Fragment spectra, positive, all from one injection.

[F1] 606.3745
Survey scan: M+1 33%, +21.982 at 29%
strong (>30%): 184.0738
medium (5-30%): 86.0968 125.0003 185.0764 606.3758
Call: A weak lead: PC 22:2;O, C30H56NO9P, [M+H]+. Estimated probability 0.55. Retention time: 560 s. CE 15.
Peak formulas, by exact mass: 606.3758: C30H57NO9P+ precursor; 184.0738: C5H15NO4P+; 125.0003: C2H6O4P+; 86.0968: C5H12N+

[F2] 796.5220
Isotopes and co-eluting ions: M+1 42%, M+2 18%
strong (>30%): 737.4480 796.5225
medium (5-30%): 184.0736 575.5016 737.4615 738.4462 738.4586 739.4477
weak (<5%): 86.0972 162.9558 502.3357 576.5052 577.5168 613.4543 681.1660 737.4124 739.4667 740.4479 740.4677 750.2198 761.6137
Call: Ion formula C42H80KNO8P+; adduct and structure open. Another ion of the same compound would help confirm this. Retention time: 621 s. CE 15.

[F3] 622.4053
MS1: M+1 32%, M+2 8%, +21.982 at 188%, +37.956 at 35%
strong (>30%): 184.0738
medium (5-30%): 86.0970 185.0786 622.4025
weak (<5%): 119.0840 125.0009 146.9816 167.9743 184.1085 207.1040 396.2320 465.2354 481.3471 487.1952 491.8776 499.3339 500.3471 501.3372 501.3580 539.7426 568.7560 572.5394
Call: A weak lead: PC 23:1;O, C31H60NO9P, [M+H]+. Estimated probability 0.74. Retention time: 590 s. CE 15.
Peak formulas, by exact mass: 622.4025: C31H61NO9P+ precursor; 184.0738: C5H15NO4P+; 86.0970: C5H12N+

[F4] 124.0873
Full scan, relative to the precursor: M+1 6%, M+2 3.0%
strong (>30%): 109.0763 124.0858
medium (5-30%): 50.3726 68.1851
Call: Ion formula C6H10N3+; adduct and structure open. This scan alone may not settle the call. Retention time: 651 s. CE 15.

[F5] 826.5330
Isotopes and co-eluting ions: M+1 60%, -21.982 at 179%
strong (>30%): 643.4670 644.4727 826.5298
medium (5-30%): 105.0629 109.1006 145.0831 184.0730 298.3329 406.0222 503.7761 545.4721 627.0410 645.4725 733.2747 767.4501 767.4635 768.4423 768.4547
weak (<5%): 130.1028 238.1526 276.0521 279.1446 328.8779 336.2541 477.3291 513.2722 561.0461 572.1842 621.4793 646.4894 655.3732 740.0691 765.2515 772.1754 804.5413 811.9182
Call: Mass differences fit C3H9N to 767.4635. Retention time: 694 s. CE 15.

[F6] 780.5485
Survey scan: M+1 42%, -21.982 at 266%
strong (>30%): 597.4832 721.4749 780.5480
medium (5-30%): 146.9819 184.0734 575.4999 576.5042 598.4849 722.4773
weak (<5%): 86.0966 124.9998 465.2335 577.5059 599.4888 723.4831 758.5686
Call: A weak lead: PC 34:2, C42H80NO8P, [M+Na]+. Estimated probability 0.60. Retention time: 612 s. CE 15.
Peak formulas, by exact mass: 780.5480: C42H80NNaO8P+ precursor; 721.4749: C39H71NaO8P+ loss of C3H9N; 146.9819: C2H5NaO4P+; 86.0966: C5H12N+

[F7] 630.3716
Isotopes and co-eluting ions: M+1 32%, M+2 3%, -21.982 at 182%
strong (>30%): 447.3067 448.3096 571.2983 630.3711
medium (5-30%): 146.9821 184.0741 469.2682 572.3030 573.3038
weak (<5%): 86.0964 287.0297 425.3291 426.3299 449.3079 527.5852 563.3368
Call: A weak lead: PC 22:1;O, C30H58NO9P, [M+Na]+. Another ion of the same compound would help confirm this. Estimated probability 0.74. Retention time: 585 s. CE 15.
Peak formulas, by exact mass: 630.3711: C30H58NNaO9P+ precursor; 571.2983: C27H49NaO9P+ loss of C3H9N; 469.2682: C23H43NaO6P+; 447.3067: C25H44NaO5+; 146.9821: C2H5NaO4P+

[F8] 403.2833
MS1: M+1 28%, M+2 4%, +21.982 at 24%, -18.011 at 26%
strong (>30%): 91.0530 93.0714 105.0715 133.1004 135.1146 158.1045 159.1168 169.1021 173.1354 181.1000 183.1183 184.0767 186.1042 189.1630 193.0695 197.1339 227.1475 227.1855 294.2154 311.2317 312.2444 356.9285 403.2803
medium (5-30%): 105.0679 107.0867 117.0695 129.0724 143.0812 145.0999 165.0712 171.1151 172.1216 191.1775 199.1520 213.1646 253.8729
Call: Unknown. Retention time: 567 s. CE 15.

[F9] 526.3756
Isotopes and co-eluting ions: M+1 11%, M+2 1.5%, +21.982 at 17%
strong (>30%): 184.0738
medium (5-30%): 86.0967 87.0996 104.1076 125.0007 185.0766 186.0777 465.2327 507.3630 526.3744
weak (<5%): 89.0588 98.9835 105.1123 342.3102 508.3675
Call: Ion formula C26H55NO7P+; adduct and structure open. Class: Glycerophospholipids. What was isolated is the M+2 isotope of that ion. Estimated probability 0.90. Retention time: 576 s. CE 15.

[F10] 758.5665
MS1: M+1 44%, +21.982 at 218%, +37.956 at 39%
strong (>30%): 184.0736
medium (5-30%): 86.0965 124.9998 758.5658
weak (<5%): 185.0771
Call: A weak lead: PC 34:2, C42H80NO8P, [M+H]+. Estimated probability 0.54. Retention time: 616 s. CE 15.
Peak formulas, by exact mass: 758.5658: C42H81NO8P+ precursor; 184.0736: C5H15NO4P+; 124.9998: C2H6O4P+; 86.0965: C5H12N+

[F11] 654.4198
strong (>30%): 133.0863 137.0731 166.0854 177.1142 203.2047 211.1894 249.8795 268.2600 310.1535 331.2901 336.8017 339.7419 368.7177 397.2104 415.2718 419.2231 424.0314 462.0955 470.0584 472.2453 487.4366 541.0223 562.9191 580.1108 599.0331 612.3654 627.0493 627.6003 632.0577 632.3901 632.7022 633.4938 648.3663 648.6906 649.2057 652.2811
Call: Tentative composition C35H60NO10+. This spectrum alone may not be enough to confirm it. Some main peaks are unassigned, so the spectrum may be mixed. The spectrum may be mixed. Retention time: 661 s. CE 15.

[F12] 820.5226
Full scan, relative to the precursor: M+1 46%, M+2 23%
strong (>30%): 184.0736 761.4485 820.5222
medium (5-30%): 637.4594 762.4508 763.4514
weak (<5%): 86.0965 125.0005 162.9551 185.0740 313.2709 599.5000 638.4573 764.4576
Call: Tentative composition C42H81KNNaO8P+. Another ion of the same compound would help confirm this. Estimated probability 0.69. Retention time: 593 s. CE 15.
Peak formulas, by exact mass: 820.5222: C42H81KNNaO8P+ precursor; 761.4485: C39H72KNaO8P+ loss of C3H9N; 86.0965: C5H12N+

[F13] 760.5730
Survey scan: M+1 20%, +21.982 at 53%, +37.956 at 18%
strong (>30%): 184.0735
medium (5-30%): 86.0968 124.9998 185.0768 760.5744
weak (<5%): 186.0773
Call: A weak lead: PC 34:2, C42H80NO8P, [M+H]+. What was isolated is the M+2 isotope of that ion. Estimated probability 0.50. Retention time: 613 s. CE 15.

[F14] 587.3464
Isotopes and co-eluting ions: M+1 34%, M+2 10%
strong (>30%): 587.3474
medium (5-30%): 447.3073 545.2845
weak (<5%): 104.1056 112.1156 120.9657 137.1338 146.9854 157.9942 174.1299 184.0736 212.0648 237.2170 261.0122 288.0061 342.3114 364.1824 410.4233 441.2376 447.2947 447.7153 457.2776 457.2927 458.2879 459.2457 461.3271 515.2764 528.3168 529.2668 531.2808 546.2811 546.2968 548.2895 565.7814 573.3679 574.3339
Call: Tentative composition C31H52N2NaO5S+. This scan alone may not settle the call. Estimated probability 0.78. Retention time: 581 s. CE 15.
Peak formulas, by exact mass: 587.3474: C31H52N2NaO5S+ precursor; 528.3168: C31H46NO4S+ loss of H6NNaO; 447.2947: C27H43O3S+; 184.0736: C10H11NNaO+; 146.9854: C3H3N2O3S+; 137.1338: C10H17+

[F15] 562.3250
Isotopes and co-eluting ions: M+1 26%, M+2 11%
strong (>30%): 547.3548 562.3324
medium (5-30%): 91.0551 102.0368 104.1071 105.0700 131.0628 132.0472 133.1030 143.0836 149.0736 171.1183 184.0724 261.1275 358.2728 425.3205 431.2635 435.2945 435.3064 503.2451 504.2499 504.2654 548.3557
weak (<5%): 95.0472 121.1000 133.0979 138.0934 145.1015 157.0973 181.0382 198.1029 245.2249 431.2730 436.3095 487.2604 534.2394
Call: Ion formula C26H54KNO7P+; adduct and structure open. Another ion of the same compound would help confirm this. Retention time: 577 s. CE 15.

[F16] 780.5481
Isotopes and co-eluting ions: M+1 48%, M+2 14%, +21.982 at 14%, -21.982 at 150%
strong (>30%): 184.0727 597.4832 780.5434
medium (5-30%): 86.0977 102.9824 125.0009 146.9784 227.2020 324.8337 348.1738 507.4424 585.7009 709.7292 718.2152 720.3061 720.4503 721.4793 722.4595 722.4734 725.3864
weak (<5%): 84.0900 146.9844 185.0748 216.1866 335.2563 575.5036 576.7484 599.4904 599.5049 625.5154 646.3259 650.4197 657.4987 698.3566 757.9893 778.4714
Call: Tentative composition C42H80NNaO8P+. Class: Glycerophospholipids. Estimated probability 0.62. Retention time: 687 s. CE 15.
Peak formulas, by exact mass: 722.4734: C38H70NNaO8P+ loss of C4H10; 721.4793: C39H71NaO8P+ loss of C3H9N; 227.2020: C14H27O2+

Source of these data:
Instrument: Waters SYNAPT G2-S
